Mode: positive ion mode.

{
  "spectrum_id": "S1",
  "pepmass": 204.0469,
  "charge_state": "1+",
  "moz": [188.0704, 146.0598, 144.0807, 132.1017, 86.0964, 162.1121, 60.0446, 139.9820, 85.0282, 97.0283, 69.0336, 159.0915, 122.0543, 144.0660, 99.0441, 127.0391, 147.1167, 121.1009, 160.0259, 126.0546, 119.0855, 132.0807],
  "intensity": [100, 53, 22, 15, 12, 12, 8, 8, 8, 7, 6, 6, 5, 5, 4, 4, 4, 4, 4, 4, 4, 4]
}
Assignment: Small ions: 144.0807 C10H10N+, 60.0446 C2H6NO+. Formula: undetermined. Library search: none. tR 42 s.

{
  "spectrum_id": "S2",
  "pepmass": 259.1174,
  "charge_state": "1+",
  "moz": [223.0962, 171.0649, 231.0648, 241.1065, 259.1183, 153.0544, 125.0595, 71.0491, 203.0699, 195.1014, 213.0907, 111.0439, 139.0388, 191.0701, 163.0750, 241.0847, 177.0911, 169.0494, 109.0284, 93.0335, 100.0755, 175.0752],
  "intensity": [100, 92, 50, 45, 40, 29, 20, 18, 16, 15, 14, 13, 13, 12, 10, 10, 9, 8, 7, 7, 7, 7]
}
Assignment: Tentative composition C12H19O6+. tR 46 s.
Peaks: 71.0491 = C4H7O+ | 93.0335 = C6H5O+ | 109.0284 = C6H5O2+ | 111.0439 = C6H7O2+ | 125.0595 = C7H9O2+ | 139.0388 = C7H7O3+ | 153.0544 = C8H9O3+ | 163.0750 = C10H11O2+ loss of C2H8O4 | 169.0494 = C8H9O4+ loss of C4H10O2 | 171.0649 = C8H11O4+ loss of C4H8O2 | 175.0752 = C11H11O2+ loss of CH8O4 | 177.0911 = C11H13O2+ loss of CH6O4 | 191.0701 = C11H11O3+ loss of CH8O3 | 195.1014 = C11H15O3+ loss of CH2O2 + H2O | 223.0962 = C12H15O4+ loss of 2 H2O | 241.1065 = C12H17O5+ loss of H2O | 259.1183 = precursor

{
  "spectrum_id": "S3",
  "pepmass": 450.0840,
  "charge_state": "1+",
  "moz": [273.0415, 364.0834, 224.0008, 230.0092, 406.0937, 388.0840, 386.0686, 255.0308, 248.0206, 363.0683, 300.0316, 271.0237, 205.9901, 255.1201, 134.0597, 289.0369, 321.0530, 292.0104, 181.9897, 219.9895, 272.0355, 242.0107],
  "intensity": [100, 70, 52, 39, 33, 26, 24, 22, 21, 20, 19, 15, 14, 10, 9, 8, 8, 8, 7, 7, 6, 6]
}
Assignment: Mass differences fit CO2 to 406.0937, CH2O2 + H2O to 386.0686, C3H2O3 to 364.0834. Formula: undetermined. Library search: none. tR 76 s.

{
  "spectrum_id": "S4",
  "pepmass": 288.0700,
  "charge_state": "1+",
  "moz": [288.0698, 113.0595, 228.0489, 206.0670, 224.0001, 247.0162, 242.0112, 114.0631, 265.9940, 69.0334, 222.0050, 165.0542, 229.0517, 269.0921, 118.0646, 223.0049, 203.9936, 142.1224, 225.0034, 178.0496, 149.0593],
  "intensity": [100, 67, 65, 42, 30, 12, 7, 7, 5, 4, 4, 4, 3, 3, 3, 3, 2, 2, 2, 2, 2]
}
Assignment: Mass differences fit C2H4O2 to 228.0489. Small ions: 113.0595 C6H9O2+, 69.0334 C4H5O+. Formula: undetermined. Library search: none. tR 81 s.

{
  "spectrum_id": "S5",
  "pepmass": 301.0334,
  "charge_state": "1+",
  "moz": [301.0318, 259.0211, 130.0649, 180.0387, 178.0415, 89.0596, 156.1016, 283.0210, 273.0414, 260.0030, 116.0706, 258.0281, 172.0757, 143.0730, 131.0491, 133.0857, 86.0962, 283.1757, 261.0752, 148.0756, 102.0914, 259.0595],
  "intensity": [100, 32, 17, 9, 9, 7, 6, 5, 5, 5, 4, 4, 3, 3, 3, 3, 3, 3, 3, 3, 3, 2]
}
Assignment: Mass differences fit HNCO to 258.0281. Small ions: 133.0857 C6H13O3+, 116.0706 C5H10NO2+, 89.0596 C4H9O2+, 86.0962 C5H12N+. Formula: undetermined. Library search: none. tR 86 s.

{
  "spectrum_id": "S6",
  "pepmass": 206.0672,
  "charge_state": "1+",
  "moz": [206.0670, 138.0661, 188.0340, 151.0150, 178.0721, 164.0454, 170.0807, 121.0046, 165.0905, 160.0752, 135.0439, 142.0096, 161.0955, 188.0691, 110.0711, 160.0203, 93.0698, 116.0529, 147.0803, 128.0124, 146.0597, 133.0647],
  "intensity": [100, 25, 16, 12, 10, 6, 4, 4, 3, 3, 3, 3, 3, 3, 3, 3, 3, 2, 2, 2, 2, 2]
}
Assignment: Mass differences fit CO to 178.0721. Small ions: 138.0661 C6H8N3O+, 110.0711 C5H8N3+. Formula: undetermined. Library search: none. tR 91 s.

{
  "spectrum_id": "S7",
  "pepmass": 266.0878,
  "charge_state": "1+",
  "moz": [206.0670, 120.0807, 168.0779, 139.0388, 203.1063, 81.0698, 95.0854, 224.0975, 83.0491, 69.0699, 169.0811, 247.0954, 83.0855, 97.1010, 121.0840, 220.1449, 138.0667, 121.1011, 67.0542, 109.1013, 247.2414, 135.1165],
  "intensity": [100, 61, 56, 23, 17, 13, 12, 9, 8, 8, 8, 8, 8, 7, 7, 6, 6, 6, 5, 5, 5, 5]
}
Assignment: Mass differences fit C2H4O2 to 206.0670. Formula: undetermined. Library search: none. tR 95 s.

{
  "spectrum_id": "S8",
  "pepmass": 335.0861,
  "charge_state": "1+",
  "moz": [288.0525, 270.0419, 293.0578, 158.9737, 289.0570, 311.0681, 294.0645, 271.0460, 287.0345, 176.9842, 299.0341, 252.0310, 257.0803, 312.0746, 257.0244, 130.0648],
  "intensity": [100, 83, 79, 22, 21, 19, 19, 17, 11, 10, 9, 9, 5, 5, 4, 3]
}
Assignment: Probably not a sample metabolite as such: calcium adduct ion, CaC11H21NO8+. tR 113 s.

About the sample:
Species: Alternaria
Acquired on: Q Exactive
Preparation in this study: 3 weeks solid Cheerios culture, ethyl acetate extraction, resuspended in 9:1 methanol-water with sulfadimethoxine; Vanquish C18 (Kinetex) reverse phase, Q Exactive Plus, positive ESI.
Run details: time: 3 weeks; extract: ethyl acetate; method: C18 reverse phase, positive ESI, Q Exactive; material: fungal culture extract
Title: Chemical and Genetic Fungal Diversity
Keywords: LCMS, ALTERNARIA
Repository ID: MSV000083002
